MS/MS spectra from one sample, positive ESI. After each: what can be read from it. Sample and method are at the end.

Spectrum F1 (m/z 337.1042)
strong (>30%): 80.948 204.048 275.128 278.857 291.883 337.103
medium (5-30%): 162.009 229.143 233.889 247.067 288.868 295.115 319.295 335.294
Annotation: Ion formula probably C18H18NaO5+. Another ion of the same compound would help confirm this. Some main peaks are unassigned, so the spectrum may be mixed. tR 5.1 min.

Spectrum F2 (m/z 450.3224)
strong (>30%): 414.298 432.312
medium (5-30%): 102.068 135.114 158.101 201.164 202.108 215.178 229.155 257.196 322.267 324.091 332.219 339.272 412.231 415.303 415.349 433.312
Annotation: Ion C26H44NO5+, likely [M+H]+ of C26H43NO5; structure open. Some main peaks are unassigned, so the spectrum may be mixed. tR 4.9 min.

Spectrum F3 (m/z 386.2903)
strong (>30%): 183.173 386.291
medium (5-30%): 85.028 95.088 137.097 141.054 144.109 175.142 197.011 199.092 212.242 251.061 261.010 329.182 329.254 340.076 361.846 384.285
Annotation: Ion formula probably C21H40NO5+. tR 4.9 min.

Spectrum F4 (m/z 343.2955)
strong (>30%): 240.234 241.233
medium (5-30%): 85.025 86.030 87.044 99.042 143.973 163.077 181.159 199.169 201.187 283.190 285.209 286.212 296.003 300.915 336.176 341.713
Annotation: Ion formula probably C19H39N2O3+. tR 4.9 min.

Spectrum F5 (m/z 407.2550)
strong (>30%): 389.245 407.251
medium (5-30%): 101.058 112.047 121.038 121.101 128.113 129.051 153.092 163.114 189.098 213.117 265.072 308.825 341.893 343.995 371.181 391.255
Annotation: Precursor loses H2O to 389.245. Low-mass fragments fit 121.101 C9H13+. tR 5.0 min.

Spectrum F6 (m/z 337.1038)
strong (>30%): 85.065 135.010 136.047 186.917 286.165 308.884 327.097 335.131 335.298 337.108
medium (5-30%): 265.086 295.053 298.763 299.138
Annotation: Ion formula probably C18H18NaO5+. Another ion of the same compound would help confirm this. Some main peaks are unassigned, so the spectrum may be mixed. tR 5.2 min.

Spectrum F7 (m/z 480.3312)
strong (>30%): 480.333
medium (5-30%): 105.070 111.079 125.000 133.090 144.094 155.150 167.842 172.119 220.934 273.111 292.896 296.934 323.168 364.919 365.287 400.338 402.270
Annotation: Low-mass fragments fit 105.070 C8H9+. tR 4.9 min.

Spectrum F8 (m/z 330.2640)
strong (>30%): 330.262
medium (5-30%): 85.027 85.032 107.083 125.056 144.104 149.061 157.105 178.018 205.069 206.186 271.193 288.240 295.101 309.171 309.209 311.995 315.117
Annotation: Ion formula probably C18H36NO4+. A better scan would help confirm this. tR 4.7 min.

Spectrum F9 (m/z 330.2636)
strong (>30%): 149.060 [C9H9O2+] 240.230 [C15H30NO+ loss of C3H6O3] 240.268 [C16H34N+ loss of C2H2O4] 241.236 271.192 [C15H27O4+ loss of C3H9N] 279.202 289.081 313.218
medium (5-30%): 304.907
Annotation: Ion formula probably C18H36NO4+. (p = 0.52). tR 4.7 min.
Ranked candidates for C18H36NO4 [M]+: 11% (4-butoxy-2-heptanoyloxy-4-oxobutyl)-trimethylazanium, CCCCCCC(=O)OC(CC(=O)OCCCC)C[N+](C)(C)C; 89% not listed

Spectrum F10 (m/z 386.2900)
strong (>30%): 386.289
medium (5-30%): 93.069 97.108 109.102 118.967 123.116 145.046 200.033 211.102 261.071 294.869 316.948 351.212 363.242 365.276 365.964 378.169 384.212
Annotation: Ion formula probably C21H40NO5+. A better scan would help confirm this. tR 4.8 min.

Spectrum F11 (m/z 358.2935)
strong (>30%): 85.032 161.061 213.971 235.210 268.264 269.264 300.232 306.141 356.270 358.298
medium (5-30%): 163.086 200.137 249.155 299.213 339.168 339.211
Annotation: Ion formula probably C20H40NO4+. A better scan would help confirm this. Some main peaks are unassigned, so the spectrum may be mixed. tR 5.4 min.

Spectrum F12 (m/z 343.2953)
strong (>30%): 240.233 [C15H30NO+] 241.236
medium (5-30%): 85.035 183.173 [C12H23O+] 221.005 283.029 283.189 301.146 301.242 343.294 [precursor]
weak (<5%): 95.080 181.154 184.175 212.201 [C13H26NO+] 237.190 263.912 264.109 285.194
Annotation: Ion formula probably C19H39N2O3+. Class: Carboxylic acids and derivatives. (p = 0.90). tR 4.8 min.

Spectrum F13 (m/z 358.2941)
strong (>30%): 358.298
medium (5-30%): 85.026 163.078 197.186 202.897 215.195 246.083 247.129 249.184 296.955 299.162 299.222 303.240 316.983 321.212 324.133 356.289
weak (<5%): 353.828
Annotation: Ion formula probably C20H40NO4+. A better scan would help confirm this. tR 5.3 min.

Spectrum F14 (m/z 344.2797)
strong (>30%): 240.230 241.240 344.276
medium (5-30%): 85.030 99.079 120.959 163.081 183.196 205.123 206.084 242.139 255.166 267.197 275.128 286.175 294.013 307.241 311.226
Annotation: Ion formula probably C19H38NO4+. tR 5.1 min.

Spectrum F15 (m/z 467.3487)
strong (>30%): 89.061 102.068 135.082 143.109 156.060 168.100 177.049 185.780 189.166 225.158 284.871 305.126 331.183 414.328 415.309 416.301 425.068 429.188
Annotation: Tentatively glycodeoxycholic acid, CC(CCC(=O)NCC(=O)O)C1CCC2C3CCC4CC(O)CCC4(C)C3CC(O)C12C (C26H43NO5, [M+NH4]+). Some main peaks are unassigned, so the spectrum may be mixed. tR 4.9 min.

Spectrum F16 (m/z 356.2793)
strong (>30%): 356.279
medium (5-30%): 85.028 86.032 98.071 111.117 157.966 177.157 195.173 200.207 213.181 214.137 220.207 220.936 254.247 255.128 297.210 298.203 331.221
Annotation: Ion formula probably C20H38NO4+. tR 5.1 min.

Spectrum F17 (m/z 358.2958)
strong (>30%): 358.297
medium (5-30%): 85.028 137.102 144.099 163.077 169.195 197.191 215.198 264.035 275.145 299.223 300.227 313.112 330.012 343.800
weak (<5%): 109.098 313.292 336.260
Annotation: Ion formula probably C20H40NO4+. A better scan would help confirm this. tR 5.3 min.

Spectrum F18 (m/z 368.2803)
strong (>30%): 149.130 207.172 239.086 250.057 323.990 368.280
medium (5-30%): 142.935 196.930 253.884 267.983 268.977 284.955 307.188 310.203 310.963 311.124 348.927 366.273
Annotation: Ion formula probably C21H38NO4+. A better scan would help confirm this. Some main peaks are unassigned, so the spectrum may be mixed. tR 5.2 min.

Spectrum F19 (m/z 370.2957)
strong (>30%): 370.296 [precursor]
medium (5-30%): 85.027 [C4H5O2+] 268.263 [C17H34NO+]
weak (<5%): 97.068 109.101 [C8H13+] 113.096 [C7H13O+] 135.119 144.098 167.109 168.180 186.070 191.177 209.190 [C14H25O+] 269.266 275.894 311.222 [C18H31O4+ loss of C3H9N] 312.229 368.277
Annotation: A weak lead: CAR 14:1, C21H40NO4, [M]+. (p = 0.60). tR 5.5 min.

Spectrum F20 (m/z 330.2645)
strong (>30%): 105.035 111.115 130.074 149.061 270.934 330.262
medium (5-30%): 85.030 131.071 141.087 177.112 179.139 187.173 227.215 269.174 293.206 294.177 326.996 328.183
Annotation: Ion formula probably C18H36NO4+. Some main peaks are unassigned, so the spectrum may be mixed. tR 4.6 min.

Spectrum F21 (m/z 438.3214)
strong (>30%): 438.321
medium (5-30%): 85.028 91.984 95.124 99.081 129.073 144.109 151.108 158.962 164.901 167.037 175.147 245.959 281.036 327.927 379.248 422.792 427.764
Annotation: Precursor loses C3H9N to 379.248. Low-mass fragments fit 85.028 C4H5O2+. tR 5.2 min.

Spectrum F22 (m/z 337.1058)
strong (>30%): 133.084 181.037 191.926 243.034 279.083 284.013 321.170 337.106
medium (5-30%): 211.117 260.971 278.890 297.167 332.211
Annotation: Ion formula probably C18H18NaO5+. Another ion of the same compound would help confirm this. Some main peaks are unassigned, so the spectrum may be mixed. tR 5.3 min.

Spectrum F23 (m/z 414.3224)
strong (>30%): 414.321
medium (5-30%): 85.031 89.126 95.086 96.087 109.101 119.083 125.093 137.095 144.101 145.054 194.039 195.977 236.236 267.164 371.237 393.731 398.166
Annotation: Ion formula probably C23H44NO5+. The call may need more than this one scan. tR 5.4 min.

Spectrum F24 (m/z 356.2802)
strong (>30%): 254.249 [C16H32NO+]
medium (5-30%): 85.030 109.104 123.114 195.176 197.184 198.196 213.184 [C13H25O2+] 220.938 230.925 254.068 255.252 267.041 288.925 297.198 310.287 338.249 356.278 [precursor]
Annotation: Ion formula probably C20H38NO4+. A better scan would help confirm this. (p = 0.87). tR 5.1 min.

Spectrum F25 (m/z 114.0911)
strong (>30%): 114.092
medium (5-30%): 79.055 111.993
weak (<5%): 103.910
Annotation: Ion formula C6H12NO+; adduct and structure open. tR 5.0 min.

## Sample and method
Sample origin: Homo sapiens
Mass spectrometer: maXis
Treatment: personal products before study
Material: skin swab, Armpit
Clinical group: healthy
Method: C18 positive ESI, maXis Q-TOF
Time: week 0.5
Dataset: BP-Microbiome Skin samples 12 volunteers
